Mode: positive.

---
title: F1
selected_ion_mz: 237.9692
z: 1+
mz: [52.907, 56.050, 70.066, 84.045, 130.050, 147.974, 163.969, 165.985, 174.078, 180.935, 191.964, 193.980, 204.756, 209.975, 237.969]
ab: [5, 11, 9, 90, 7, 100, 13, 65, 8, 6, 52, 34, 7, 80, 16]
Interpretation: Reads as inorganic or metal-containing ion. Eluted at 20 s.

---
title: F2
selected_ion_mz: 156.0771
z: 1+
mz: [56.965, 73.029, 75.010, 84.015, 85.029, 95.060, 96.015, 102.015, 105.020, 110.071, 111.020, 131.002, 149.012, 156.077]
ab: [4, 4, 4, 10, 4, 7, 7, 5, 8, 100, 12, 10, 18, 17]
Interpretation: [M+H]+ of C6H9N3O2; best candidate, uncertain: histidine, NC(Cc1c[nH]cn1)C(=O)O. Eluted at 15 s.
Peaks:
- m/z 73.029 C3H5O2+
- m/z 85.029 C4H5O2+
- m/z 95.060 C5H7N2+
- m/z 110.071 C5H8N3+
- m/z 156.077 C6H10N3O2+ (precursor)
Possible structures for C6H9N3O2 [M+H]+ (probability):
- histidine, NC(Cc1c[nH]cn1)C(=O)O 0.56
- 3-Imidazolyl-alanine, NC(Cc1ncc[nH]1)C(=O)O 0.04
- Cc1ncc(N)n1CC(=O)O (in silico) 0.03
- not listed 0.37

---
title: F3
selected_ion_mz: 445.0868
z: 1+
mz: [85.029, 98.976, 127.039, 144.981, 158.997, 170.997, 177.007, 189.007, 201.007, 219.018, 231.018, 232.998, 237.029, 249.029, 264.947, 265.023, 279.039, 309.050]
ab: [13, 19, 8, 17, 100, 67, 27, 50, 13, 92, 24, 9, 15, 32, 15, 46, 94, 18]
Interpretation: Precursor loses C6H12O6 to 265.023. Fragments with one fitting formula: 127.039 C6H7O3+, 85.029 C4H5O2+. Eluted at 17 s.

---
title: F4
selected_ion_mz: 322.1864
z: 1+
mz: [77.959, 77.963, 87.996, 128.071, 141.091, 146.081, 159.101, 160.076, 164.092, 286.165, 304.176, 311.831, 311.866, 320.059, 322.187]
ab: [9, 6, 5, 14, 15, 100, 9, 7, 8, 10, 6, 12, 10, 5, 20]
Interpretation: Best ion formula, uncertain: C14H28NO7+. Eluted at 24 s.
Peaks:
- m/z 128.071 C6H10NO2+
- m/z 141.091 C8H13O2+
- m/z 146.081 C6H12NO3+
- m/z 159.101 C8H15O3+
- m/z 160.076 C10H10NO+
- m/z 164.092 C6H14NO4+
- m/z 286.165 C14H24NO5+
- m/z 304.176 C14H26NO6+
- m/z 322.187 C14H28NO7+ (precursor)

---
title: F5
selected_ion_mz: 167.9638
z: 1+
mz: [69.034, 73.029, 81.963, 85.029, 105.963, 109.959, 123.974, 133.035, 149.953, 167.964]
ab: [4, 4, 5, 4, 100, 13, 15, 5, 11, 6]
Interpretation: Reads as inorganic or metal-containing ion. Eluted at 15 s.

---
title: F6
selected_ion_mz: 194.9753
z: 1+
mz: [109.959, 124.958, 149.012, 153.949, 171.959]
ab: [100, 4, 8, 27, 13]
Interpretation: Reads as inorganic or metal-containing ion. Eluted at 14 s.

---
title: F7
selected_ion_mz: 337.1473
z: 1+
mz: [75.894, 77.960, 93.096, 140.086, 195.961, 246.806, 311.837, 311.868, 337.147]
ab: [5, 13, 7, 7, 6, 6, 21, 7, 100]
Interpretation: Best ion formula, uncertain: C12H26NaO9+. This ion alone may not settle the call. Eluted at 23 s.

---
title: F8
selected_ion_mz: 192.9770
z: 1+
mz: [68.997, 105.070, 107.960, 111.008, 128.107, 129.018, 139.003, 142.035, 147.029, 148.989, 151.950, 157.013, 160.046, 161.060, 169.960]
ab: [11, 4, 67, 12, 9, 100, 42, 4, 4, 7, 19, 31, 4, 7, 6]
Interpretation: No annotation. Eluted at 21 s.

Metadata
Source: Homo sapiens
Instrument: Q Exactive
Study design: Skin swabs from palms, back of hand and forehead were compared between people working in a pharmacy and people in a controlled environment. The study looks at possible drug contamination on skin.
Sample: material: skin swab
Dataset: Pharm vs Control Skin study
Tags: Skin, Metabolomics, Drugs
Accession: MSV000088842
